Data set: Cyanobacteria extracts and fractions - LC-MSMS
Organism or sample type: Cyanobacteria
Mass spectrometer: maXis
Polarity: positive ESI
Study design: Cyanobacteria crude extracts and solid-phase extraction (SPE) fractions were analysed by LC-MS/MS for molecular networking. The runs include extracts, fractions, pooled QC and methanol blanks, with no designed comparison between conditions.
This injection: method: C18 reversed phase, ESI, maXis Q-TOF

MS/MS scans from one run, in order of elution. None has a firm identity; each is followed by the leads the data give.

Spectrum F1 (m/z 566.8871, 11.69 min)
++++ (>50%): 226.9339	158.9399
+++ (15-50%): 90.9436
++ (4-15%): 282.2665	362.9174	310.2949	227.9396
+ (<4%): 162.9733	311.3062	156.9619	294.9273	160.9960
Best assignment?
Likely inorganic or metal-containing ion. (p = 0.80)

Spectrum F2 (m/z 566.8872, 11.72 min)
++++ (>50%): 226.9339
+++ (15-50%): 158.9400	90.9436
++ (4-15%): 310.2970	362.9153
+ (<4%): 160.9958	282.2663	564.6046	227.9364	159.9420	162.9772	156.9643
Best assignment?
Likely inorganic or metal-containing ion. (p = 0.80)

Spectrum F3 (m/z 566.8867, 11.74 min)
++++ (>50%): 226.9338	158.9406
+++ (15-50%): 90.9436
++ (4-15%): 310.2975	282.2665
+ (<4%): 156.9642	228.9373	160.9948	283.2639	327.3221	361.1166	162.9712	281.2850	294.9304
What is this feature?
Likely inorganic or metal-containing ion. (p = 0.80)

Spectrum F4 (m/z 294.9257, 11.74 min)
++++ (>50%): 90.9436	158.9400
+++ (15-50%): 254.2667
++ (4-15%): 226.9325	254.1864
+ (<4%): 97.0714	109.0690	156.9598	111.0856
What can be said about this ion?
Likely inorganic or metal-containing ion. (p = 0.80)

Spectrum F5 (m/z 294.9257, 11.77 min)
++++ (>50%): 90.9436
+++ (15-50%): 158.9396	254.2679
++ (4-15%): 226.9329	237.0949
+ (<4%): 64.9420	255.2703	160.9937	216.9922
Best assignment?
Likely inorganic or metal-containing ion. (p = 0.80)

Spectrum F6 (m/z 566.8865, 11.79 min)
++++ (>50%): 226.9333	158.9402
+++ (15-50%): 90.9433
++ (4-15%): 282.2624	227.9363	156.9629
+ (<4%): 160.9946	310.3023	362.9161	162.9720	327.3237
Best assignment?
Likely inorganic or metal-containing ion. (p = 0.80)

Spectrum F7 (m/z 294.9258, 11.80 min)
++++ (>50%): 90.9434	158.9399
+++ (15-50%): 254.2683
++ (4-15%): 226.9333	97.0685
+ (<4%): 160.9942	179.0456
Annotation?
Likely inorganic or metal-containing ion. (p = 0.80)

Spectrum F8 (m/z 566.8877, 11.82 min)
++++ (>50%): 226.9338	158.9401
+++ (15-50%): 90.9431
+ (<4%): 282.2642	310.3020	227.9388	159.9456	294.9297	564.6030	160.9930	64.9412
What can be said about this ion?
Likely inorganic or metal-containing ion. (p = 0.80)

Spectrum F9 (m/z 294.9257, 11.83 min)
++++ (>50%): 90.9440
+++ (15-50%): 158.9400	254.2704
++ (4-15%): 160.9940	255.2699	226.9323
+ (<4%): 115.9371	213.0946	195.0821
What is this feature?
Likely inorganic or metal-containing ion. (p = 0.80)

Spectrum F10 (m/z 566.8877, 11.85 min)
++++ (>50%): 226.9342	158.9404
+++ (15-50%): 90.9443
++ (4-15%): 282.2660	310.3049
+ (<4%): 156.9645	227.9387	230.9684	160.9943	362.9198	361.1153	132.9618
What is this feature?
Likely inorganic or metal-containing ion. (p = 0.80)

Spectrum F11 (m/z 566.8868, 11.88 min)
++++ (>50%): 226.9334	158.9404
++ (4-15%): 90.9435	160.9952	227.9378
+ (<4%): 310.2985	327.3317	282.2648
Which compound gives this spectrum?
Likely inorganic or metal-containing ion. (p = 0.80)

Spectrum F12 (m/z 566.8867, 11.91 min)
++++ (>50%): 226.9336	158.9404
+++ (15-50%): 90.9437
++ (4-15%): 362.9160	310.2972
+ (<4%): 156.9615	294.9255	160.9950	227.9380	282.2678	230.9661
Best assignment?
Likely inorganic or metal-containing ion. (p = 0.80)

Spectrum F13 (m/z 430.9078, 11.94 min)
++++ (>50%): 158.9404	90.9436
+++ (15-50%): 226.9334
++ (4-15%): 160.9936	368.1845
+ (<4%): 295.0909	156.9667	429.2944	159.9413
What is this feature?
Likely inorganic or metal-containing ion. (p = 0.80)

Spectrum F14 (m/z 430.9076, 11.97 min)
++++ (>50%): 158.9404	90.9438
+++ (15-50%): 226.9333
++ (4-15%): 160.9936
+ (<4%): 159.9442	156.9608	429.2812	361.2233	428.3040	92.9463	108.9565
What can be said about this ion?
Likely inorganic or metal-containing ion. (p = 0.80)

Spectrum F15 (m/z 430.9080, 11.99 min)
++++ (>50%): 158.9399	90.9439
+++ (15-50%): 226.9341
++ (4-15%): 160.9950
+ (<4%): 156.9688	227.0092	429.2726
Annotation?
Likely inorganic or metal-containing ion. (p = 0.80)

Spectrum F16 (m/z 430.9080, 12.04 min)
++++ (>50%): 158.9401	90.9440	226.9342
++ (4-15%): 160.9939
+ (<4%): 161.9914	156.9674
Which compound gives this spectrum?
Likely inorganic or metal-containing ion. (p = 0.80)

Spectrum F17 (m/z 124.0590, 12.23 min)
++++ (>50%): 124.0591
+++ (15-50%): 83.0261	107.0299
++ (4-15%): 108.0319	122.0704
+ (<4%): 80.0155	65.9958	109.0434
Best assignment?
Tentative composition C2H7N5Na+. A better scan would help confirm this.

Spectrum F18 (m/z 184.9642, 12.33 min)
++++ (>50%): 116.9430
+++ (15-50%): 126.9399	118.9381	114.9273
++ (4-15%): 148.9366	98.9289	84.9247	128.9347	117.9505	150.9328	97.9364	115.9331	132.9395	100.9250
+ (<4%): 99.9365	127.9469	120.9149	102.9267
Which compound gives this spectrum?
Likely inorganic or metal-containing ion. (p = 0.80)

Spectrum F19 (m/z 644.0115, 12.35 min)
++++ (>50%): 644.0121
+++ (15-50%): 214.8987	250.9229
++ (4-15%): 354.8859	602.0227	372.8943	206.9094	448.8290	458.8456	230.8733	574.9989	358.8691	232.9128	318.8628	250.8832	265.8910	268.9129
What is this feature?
Likely inorganic or metal-containing ion. A better scan would help confirm this. (p = 0.78)

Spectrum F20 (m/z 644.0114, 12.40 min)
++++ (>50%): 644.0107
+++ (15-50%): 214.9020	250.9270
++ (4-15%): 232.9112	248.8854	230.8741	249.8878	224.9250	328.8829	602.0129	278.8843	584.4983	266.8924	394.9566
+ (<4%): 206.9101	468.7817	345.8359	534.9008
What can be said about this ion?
Likely inorganic or metal-containing ion. A better scan would help confirm this. (p = 0.78)

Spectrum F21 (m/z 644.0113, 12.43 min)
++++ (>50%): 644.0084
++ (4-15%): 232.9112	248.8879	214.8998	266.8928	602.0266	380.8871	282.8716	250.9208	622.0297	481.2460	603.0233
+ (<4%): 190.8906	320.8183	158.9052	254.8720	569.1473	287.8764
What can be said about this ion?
Likely inorganic or metal-containing ion. A better scan would help confirm this. (p = 0.78)

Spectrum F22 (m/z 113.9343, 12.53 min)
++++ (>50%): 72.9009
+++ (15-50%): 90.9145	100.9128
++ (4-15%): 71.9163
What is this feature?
Likely inorganic or metal-containing ion. (p = 0.80)
